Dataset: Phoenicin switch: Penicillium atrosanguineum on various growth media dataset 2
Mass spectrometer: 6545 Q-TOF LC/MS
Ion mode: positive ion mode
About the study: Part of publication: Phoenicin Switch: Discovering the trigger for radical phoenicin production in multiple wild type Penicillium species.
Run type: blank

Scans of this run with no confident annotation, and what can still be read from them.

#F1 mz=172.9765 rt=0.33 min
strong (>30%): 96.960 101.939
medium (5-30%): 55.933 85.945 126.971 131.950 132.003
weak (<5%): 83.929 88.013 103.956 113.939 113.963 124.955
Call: Reads as inorganic or metal-containing ion. Confidence 0.80.

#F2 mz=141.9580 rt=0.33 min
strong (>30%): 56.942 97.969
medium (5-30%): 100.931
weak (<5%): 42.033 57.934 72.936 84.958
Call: Reads as inorganic or metal-containing ion. Confidence 0.80.

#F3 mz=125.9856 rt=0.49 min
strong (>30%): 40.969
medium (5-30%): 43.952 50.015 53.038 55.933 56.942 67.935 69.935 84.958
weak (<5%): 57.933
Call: Reads as inorganic or metal-containing ion. Confidence 0.80.

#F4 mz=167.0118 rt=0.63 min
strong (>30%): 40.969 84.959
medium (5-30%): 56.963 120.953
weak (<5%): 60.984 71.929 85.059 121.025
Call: Reads as inorganic or metal-containing ion. Confidence 0.80.

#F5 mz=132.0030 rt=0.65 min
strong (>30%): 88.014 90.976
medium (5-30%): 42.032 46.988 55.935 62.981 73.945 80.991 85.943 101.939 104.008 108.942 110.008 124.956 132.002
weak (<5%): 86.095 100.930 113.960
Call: Reads as inorganic or metal-containing ion. This scan alone may not settle the call. Confidence 0.78.

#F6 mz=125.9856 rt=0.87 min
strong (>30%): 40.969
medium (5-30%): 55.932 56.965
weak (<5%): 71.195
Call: Reads as inorganic or metal-containing ion. Confidence 0.80.

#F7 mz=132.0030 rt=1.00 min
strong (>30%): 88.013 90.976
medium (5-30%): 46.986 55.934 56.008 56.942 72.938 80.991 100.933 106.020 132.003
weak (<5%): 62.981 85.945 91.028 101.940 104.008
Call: Reads as inorganic or metal-containing ion. This scan alone may not settle the call. Confidence 0.78.

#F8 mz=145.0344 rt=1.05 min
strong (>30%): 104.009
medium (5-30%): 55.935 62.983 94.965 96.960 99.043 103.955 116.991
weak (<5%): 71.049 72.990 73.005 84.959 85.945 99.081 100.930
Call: Reads as inorganic or metal-containing ion. This scan alone may not settle the call. Confidence 0.61.

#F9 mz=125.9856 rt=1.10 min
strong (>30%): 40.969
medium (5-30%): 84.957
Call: Reads as inorganic or metal-containing ion. This scan alone may not settle the call. Confidence 0.75.

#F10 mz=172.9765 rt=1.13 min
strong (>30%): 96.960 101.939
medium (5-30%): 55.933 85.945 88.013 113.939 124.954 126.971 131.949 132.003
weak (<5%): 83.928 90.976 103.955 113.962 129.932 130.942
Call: Reads as inorganic or metal-containing ion. Confidence 0.80.

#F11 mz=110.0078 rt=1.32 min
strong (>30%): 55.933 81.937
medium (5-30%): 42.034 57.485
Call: Reads as inorganic or metal-containing ion. This scan alone may not settle the call. Confidence 0.78.

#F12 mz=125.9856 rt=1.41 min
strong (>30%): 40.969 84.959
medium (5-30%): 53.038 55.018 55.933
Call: Reads as inorganic or metal-containing ion. Confidence 0.80.

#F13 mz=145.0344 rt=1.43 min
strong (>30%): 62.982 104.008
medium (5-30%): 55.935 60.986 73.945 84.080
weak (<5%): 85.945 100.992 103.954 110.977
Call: Reads as inorganic or metal-containing ion. This scan alone may not settle the call. Confidence 0.60.

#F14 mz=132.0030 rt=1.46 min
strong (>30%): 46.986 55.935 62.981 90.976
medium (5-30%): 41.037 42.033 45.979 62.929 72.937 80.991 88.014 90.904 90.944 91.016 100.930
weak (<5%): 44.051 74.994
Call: Reads as inorganic or metal-containing ion. Confidence 0.80.

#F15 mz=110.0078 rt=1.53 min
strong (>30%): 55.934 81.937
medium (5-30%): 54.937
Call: Reads as inorganic or metal-containing ion. Confidence 0.80.

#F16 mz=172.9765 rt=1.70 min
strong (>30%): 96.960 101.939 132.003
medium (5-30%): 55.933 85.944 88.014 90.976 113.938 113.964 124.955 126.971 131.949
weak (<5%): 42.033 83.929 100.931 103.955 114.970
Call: Reads as inorganic or metal-containing ion. Confidence 0.80.

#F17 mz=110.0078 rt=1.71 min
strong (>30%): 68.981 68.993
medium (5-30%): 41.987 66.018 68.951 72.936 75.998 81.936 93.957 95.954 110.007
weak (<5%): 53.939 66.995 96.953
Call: Ion formula probably CH4NO5+. Much of the strong signal is not assigned to this ion.

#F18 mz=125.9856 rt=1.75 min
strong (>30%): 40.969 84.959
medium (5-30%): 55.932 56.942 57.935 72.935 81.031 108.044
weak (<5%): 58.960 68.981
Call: Reads as inorganic or metal-containing ion. Confidence 0.80.

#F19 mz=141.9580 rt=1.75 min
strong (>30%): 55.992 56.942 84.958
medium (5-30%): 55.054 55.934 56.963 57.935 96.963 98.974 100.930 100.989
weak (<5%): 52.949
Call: Reads as inorganic or metal-containing ion. This scan alone may not settle the call. Confidence 0.76.

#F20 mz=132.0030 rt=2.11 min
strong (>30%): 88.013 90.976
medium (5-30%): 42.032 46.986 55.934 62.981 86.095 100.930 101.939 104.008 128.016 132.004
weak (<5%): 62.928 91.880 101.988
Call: Reads as inorganic or metal-containing ion. This scan alone may not settle the call. Confidence 0.78.

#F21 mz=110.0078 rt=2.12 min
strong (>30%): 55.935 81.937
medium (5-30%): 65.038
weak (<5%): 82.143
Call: Reads as inorganic or metal-containing ion. This scan alone may not settle the call. Confidence 0.78.

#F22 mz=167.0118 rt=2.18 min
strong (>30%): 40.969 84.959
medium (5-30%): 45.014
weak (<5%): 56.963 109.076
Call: Reads as inorganic or metal-containing ion. Confidence 0.80.

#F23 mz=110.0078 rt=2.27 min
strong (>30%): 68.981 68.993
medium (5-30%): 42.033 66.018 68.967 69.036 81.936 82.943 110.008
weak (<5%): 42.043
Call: Ion formula probably CH4NO5+. Much of the strong signal is not assigned to this ion.

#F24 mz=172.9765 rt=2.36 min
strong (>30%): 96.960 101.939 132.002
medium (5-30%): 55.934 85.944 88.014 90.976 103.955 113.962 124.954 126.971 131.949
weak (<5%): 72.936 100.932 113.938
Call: Reads as inorganic or metal-containing ion. Confidence 0.80.

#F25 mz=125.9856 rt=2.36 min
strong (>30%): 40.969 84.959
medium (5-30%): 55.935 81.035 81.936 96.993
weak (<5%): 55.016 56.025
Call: Reads as inorganic or metal-containing ion. Confidence 0.80.
